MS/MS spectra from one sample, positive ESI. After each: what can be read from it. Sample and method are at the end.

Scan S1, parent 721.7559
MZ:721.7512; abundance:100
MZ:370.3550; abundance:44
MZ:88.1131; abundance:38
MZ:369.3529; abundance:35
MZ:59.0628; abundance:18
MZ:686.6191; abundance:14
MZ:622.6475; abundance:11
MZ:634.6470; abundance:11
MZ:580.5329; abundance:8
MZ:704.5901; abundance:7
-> Small ions: 88.1131 C5H14N+. Candidate ion formulas, none certain: C47H97N2O2+, score 0.30. RT 541 s.

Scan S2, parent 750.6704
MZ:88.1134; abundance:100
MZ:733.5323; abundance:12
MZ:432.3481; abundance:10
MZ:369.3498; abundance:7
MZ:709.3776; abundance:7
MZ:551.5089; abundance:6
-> Small ions: 88.1134 C5H14N+. Candidate ion formulas, none certain: C50H88NO3+, score 0.19. RT 547 s.

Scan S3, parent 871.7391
MZ:871.7340; abundance:100; ion:precursor
MZ:615.4982; abundance:17; ion:C39H67O5+
MZ:589.4817; abundance:11; ion:C37H65O5+
MZ:577.5187; abundance:10; ion:C37H69O4+
MZ:277.2160; abundance:4; ion:C18H29O2+
MZ:784.5665; abundance:2
MZ:551.5074; abundance:1; ion:C35H67O4+
MZ:784.5996; abundance:1
MZ:575.4925; abundance:1; ion:C33H67O7+
MZ:853.7092; abundance:1
-> Ion formula probably C55H99O7+. RT 567 s.

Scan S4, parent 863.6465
MZ:863.6475; abundance:100; ion:precursor
MZ:88.1130; abundance:13
MZ:604.5356; abundance:11; ion:C41H73K+•
MZ:576.5065; abundance:9; ion:C39H69K+•
MZ:603.5328; abundance:5; ion:C39H71O4+
MZ:575.4974; abundance:3; ion:C39H68K+
MZ:549.4892; abundance:2; ion:C35H65O4+
MZ:578.5239; abundance:2
MZ:89.1175; abundance:1
MZ:847.6924; abundance:1
-> Ion formula probably C53H92KO6+. Another ion of the same compound would help confirm this. RT 588 s.

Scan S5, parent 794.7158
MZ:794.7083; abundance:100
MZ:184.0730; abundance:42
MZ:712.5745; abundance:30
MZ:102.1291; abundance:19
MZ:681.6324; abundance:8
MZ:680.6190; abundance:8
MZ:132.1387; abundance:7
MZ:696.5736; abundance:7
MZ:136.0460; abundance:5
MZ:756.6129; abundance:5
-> Small ions: 132.1387 C7H18NO+, 102.1291 C6H16N+. RT 552 s.

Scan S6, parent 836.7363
MZ:563.4668; abundance:100; ion:C35H63O5+
MZ:537.4528; abundance:71; ion:C33H61O5+
MZ:549.4893; abundance:64; ion:C35H65O4+
MZ:591.4936; abundance:38
MZ:819.7100; abundance:34; ion:C51H95O7+ (loss of NH3)
MZ:551.4994; abundance:26
MZ:577.5203; abundance:25; ion:C37H69O4+
MZ:565.4845; abundance:22; ion:C35H65O5+
MZ:523.4709; abundance:21; ion:C33H63O4+
MZ:184.0735; abundance:18; ion:C9H12O4+•
-> C51H98NO7+; most likely C51H94O7 as [M+NH4]+. No structure assigned. Likely class: Glycerolipids. RT 555 s.

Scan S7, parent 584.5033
MZ:369.3529; abundance:100; ion:C27H45+
MZ:584.5074; abundance:29; ion:precursor
MZ:567.4982; abundance:13; ion:C38H65NO2+•
MZ:497.2710; abundance:11
MZ:287.2693; abundance:4
-> A weak lead: CE 11:2;O, C38H62O3, [M+NH4]+. A better scan would help confirm this. RT 492 s.

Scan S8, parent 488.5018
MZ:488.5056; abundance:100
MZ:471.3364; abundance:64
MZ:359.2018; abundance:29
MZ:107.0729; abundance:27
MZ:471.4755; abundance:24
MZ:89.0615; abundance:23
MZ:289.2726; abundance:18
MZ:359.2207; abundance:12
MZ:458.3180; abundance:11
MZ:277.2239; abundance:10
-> Ion formula probably C30H66NO3+. RT 484 s.

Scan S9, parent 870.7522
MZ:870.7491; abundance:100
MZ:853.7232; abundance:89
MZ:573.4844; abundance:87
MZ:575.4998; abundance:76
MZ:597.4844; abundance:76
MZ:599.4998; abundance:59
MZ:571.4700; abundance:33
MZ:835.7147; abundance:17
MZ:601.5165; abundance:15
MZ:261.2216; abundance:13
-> Ion formula C55H100NO6+; adduct and structure open. RT 601 s.

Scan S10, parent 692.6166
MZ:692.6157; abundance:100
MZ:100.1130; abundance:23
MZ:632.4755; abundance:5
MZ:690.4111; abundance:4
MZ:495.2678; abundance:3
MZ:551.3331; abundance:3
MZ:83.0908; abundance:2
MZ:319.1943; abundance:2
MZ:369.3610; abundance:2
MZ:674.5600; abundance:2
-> Small ions: 100.1130 C6H14N+. Candidate ion formulas, none certain: C43H82NO5+, score 0.13. RT 458 s.

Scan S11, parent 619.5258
MZ:601.5173; abundance:100; ion:C39H69O4+ (loss of H2O)
MZ:619.5266; abundance:99; ion:precursor
MZ:339.2916; abundance:11; ion:C21H39O3+
MZ:527.4787; abundance:7
MZ:337.2719; abundance:6; ion:C21H37O3+
MZ:509.4716; abundance:5; ion:C36H61O+ (loss of C3H10O4)
-> Ion formula probably C39H71O5+. Another ion of the same compound would help confirm this. RT 462 s.

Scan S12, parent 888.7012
MZ:871.7346; abundance:100
MZ:615.4977; abundance:47; ion:C39H67O5+
MZ:589.4805; abundance:36; ion:C37H65O5+
MZ:577.5184; abundance:32; ion:C37H69O4+
MZ:277.2163; abundance:10; ion:C18H29O2+
MZ:591.4963; abundance:9; ion:C37H67O5+
MZ:569.4530; abundance:6
MZ:601.5161; abundance:6; ion:C39H69O4+
MZ:575.5021; abundance:6; ion:C37H67O4+
MZ:853.7267; abundance:6
-> Ion formula C57H94NO6+; adduct and structure open. Likely class: Glycerolipids. RT 565 s.

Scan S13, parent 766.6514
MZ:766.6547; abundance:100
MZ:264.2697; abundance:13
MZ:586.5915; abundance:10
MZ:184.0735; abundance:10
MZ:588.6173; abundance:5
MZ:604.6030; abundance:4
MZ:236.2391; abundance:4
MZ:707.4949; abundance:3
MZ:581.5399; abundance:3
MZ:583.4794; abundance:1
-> Precursor loses C6H10O5 to 604.6030, C6H12O6 to 586.5915. RT 473 s.

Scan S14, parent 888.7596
MZ:853.7245; abundance:100; ion:C55H97O6+ (loss of H2O + NH3)
MZ:888.7624; abundance:47; ion:precursor
MZ:597.4858; abundance:10
MZ:575.5034; abundance:10; ion:C37H67O4+
MZ:599.5033; abundance:7; ion:C39H67O4+
MZ:571.4687; abundance:6
MZ:573.4873; abundance:6; ion:C37H65O4+
MZ:835.7146; abundance:4; ion:C55H95O5+ (loss of 2 H2O + NH3)
-> C55H102NO7+; most likely C55H98O7 as [M+NH4]+. No structure assigned. Likely class: Glycerolipids. RT 537 s.

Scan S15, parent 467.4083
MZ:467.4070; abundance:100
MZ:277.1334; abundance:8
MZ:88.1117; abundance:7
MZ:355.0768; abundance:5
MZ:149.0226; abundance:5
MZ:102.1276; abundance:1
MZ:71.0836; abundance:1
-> Small ions: 102.1276 C6H16N+, 88.1117 C5H14N+. RT 574 s.

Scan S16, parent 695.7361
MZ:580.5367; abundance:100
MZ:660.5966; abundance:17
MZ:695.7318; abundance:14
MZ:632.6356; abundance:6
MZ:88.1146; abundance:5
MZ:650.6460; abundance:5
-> Reads as inorganic or metal-containing ion. RT 536 s.

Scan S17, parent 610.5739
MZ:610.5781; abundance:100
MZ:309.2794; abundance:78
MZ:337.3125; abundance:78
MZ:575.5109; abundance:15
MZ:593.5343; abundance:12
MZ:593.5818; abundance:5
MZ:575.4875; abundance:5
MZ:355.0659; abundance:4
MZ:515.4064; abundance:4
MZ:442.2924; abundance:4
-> Candidate ion formulas, none certain: C38H76NO4+, score 0.64. If C38H76NO4+: fragments: 337.3125 C22H41O2+, 309.2794 C20H37O2+. RT 566 s.

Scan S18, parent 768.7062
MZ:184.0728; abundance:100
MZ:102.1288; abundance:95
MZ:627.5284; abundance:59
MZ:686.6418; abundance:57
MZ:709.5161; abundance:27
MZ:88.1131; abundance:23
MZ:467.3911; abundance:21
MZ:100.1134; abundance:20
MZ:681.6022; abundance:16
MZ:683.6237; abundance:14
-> Small ions: 102.1288 C6H16N+, 100.1134 C6H14N+, 88.1131 C5H14N+. RT 547 s.

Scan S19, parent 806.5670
MZ:806.5676; abundance:100; ion:precursor
MZ:184.0721; abundance:10; ion:C9H12O4+•
MZ:747.4957; abundance:4; ion:C43H72O8P+ (loss of C3H9N)
MZ:623.4985; abundance:3
MZ:387.2895; abundance:2; ion:C25H39O3+
MZ:359.2537; abundance:2
MZ:420.3225; abundance:2; ion:C22H47NO4P+
MZ:747.6058; abundance:2
MZ:448.3560; abundance:2
MZ:665.5986; abundance:2
-> C46H81NO8P+; most likely C46H80NO8P as [M+H]+. No structure assigned. Likely class: Glycerophospholipids. RT 481 s.

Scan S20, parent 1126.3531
MZ:1126.3489; abundance:100; ion:precursor
MZ:88.1122; abundance:10; ion:C5H14N+
MZ:1064.6700; abundance:10
MZ:429.0790; abundance:1
MZ:281.0543; abundance:1
MZ:1051.2947; abundance:1; ion:C50H48ClN8O16+ (loss of C3H9NO)
MZ:100.1119; abundance:1; ion:C6H14N+
MZ:703.5551; abundance:1
-> C53H57ClN9O17+; most likely C53H53ClN8O17 as [M+NH4]+. No structure assigned. RT 522 s.
Chance of each structure for C53H53ClN8O17 [M+NH4]+: CNC(CC(C)C)C(=O)NC1C(=O)NC(CC(N)=O)C(=O)NC2C(=O)NC3C(=O)NC(C(=O)NC(C(=O)O)c4cc(O)cc(O)c4-c4cc3ccc4O)C(O)c3ccc(cc3)Oc3cc2cc(c3O)Oc2ccc(cc2Cl)C1O 38%; CNC(CC(C)C)C(=O)NC1C(=O)NC(CC(N)=O)C(=O)NC2C(=O)NC3C(=O)NC(C(=O)NC(C(=O)O)c4c(Cl)c(O)cc(O)c4-c4cc3ccc4O)C(O)c3ccc(cc3)Oc3cc2cc(c3O)Oc2ccc(cc2)C1O 9%; CNC(CC(C)C)C(=O)NC1C(=O)NC(CC(N)=O)C(=O)NC2C(=O)NC3C(=O)NC(C(=O)NC(C(=O)O)c4cc(O)cc(O)c4-c4cc3ccc4O)C(O)c3ccc(c(Cl)c3)Oc3cc2cc(c3O)Oc2ccc(cc2)C1O 4%; none of these 49%

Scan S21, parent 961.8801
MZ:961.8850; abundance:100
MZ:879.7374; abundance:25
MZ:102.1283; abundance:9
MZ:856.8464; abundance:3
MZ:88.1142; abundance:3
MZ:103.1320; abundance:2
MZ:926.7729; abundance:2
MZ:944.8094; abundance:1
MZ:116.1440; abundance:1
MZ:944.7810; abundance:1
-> Small ions: 116.1440 C7H18N+, 102.1283 C6H16N+. RT 626 s.

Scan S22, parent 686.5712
MZ:686.5706; abundance:100; ion:precursor
MZ:669.5453; abundance:76; ion:C43H73O5+ (loss of NH3)
MZ:651.5294; abundance:67
MZ:339.2862; abundance:27
MZ:387.2927; abundance:24; ion:C25H39O3+
MZ:651.5610; abundance:13; ion:C43H73NO3+•
MZ:313.2512; abundance:12; ion:C22H33O+
MZ:295.2434; abundance:6; ion:C22H31+
MZ:131.0838; abundance:5
MZ:199.1516; abundance:4
-> Ion formula probably C43H76NO5+. RT 462 s.

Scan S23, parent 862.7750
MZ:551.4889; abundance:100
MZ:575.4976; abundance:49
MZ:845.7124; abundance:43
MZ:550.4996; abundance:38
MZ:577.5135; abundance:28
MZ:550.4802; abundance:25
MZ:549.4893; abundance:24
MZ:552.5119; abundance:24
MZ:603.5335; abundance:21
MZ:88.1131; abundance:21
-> Ion formula probably C54H102NO6+. What was isolated is the M+2 isotope of that ion. RT 582 s.

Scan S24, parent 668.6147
MZ:633.5793; abundance:100; ion:C41H77O4+ (loss of H2O + NH3)
MZ:369.3420; abundance:12
MZ:339.2849; abundance:8
-> Ion formula probably C41H82NO5+. A better scan would help confirm this. RT 536 s.

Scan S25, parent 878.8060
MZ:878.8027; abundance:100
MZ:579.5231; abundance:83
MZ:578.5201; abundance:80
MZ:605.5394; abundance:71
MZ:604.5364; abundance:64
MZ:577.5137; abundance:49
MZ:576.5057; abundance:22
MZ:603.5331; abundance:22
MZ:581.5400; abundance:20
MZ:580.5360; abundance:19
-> Ion formula probably C55H106NO6+. What was isolated is the M+2 isotope of that ion. RT 637 s.

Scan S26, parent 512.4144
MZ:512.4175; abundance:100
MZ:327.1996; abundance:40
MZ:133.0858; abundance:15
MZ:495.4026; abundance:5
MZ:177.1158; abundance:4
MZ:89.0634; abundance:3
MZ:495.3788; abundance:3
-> Ion formula probably C26H58NO8+. The call may need more than this one scan. RT 461 s.

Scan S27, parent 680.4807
MZ:369.3514; abundance:100; ion:C27H45+
MZ:663.4506; abundance:59; ion:C42H64O4P+ (loss of NH3)
MZ:663.5695; abundance:46
MZ:607.3871; abundance:21
MZ:295.2259; abundance:20
MZ:495.2673; abundance:13; ion:C30H40O4P+ (loss of C12H27N)
MZ:277.2169; abundance:10
MZ:551.3376; abundance:6
MZ:439.2074; abundance:6; ion:C26H32O4P+
MZ:551.3173; abundance:6
-> [M+NH4]+ of C42H63O4P; best candidate, uncertain: Tris(2,4-di-tert-butylphenyl)phosphate, CC(C)(C)c1ccc(OP(=O)(Oc2ccc(C(C)(C)C)cc2C(C)(C)C)Oc2ccc(C(C)(C)C)cc2C(C)(C)C)c(C(C)(C)C)c1. RT 587 s.
Chance of each structure for C42H63O4P [M+NH4]+: Tris(2,4-di-tert-butylphenyl)phosphate, CC(C)(C)c1ccc(OP(=O)(Oc2ccc(C(C)(C)C)cc2C(C)(C)C)Oc2ccc(C(C)(C)C)cc2C(C)(C)C)c(C(C)(C)C)c1 61%; tris(3,5-ditert-butylphenyl) phosphate, CC(C)(C)c1cc(OP(=O)(Oc2cc(C(C)(C)C)cc(C(C)(C)C)c2)Oc2cc(C(C)(C)C)cc(C(C)(C)C)c2)cc(C(C)(C)C)c1 4%; none of these 35%

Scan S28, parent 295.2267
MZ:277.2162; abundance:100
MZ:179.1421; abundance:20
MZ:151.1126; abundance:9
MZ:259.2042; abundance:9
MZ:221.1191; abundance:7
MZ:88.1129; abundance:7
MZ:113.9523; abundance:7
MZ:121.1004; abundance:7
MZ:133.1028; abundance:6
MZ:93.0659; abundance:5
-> Precursor loses H2O to 277.2162. Candidate ion formulas, none certain: C18H31O3+, score 0.97. The first would be C18H30O3 as [M+H]+. If C18H31O3+: peaks explained: 277.2162 C18H29O2+, 179.1421 C12H19O+, 151.1126 C10H15O+, 121.1004 C9H13+. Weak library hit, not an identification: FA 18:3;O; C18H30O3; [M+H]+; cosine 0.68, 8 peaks. RT 569 s.

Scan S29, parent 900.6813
MZ:900.6800; abundance:100; ion:precursor
MZ:184.0732; abundance:12; ion:C5H15NO4P+
MZ:813.6832; abundance:11
MZ:842.6761; abundance:1; ion:C52H93NO5P+ (loss of C2H2O2)
MZ:841.5731; abundance:1
MZ:865.6954; abundance:1
-> A weak lead: PC O-46:8, C54H94NO7P, [M+H]+. RT 473 s.

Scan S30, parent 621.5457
MZ:603.5349; abundance:100; ion:C39H71O4+ (loss of H2O)
MZ:603.5880; abundance:57
MZ:621.5471; abundance:42; ion:precursor
MZ:339.2892; abundance:42; ion:C21H39O3+
MZ:585.5787; abundance:17
MZ:262.2550; abundance:15
MZ:263.2563; abundance:11
MZ:341.3054; abundance:9; ion:C21H41O3+
MZ:604.4202; abundance:7
MZ:337.2707; abundance:6
-> Ion formula probably C39H73O5+. RT 487 s.

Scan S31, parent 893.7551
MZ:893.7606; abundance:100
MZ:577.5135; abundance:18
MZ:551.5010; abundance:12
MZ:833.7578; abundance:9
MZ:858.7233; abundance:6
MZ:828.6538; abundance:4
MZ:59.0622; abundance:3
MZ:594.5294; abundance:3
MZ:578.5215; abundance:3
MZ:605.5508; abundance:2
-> Ion formula C56H102NaO6+; adduct and structure open. Another ion of the same compound would help confirm this. RT 633 s.

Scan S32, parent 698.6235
MZ:370.3537; abundance:100
MZ:371.3587; abundance:76
MZ:425.3609; abundance:65; ion:C26H49O4+
MZ:369.3521; abundance:56; ion:C27H45+
MZ:439.3804; abundance:51; ion:C27H51O4+
MZ:453.3949; abundance:46; ion:C28H53O4+
MZ:509.4558; abundance:32; ion:C32H61O4+ (loss of C10H23NO2)
MZ:481.4254; abundance:31; ion:C30H57O4+
MZ:537.4882; abundance:28; ion:C34H65O4+ (loss of C8H19NO2)
MZ:663.6153; abundance:21
-> Ion formula C42H84NO6+; adduct and structure open. Likely class: Glycerolipids. RT 557 s.

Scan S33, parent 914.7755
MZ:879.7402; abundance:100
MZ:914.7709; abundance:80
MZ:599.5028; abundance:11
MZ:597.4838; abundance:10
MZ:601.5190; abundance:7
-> Precursor loses H2O + NH3 to 879.7402. RT 540 s.

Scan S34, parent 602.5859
MZ:602.5844; abundance:100; ion:precursor
MZ:262.2544; abundance:37; ion:C18H32N+
MZ:567.5284; abundance:23
MZ:88.1127; abundance:12; ion:C5H14N+
MZ:250.2528; abundance:5; ion:C17H32N+
MZ:315.2795; abundance:5
MZ:236.2396; abundance:5
MZ:584.5928; abundance:4
MZ:566.5118; abundance:4
MZ:417.2633; abundance:3
-> A weak lead: Cer 40:2;O2, C40H77NO3, [M+H-H2O]+. RT 487 s.

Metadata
Organism: Rattus norvegicus
Run details: method: RP LC-QTOF; material: plasma
Title: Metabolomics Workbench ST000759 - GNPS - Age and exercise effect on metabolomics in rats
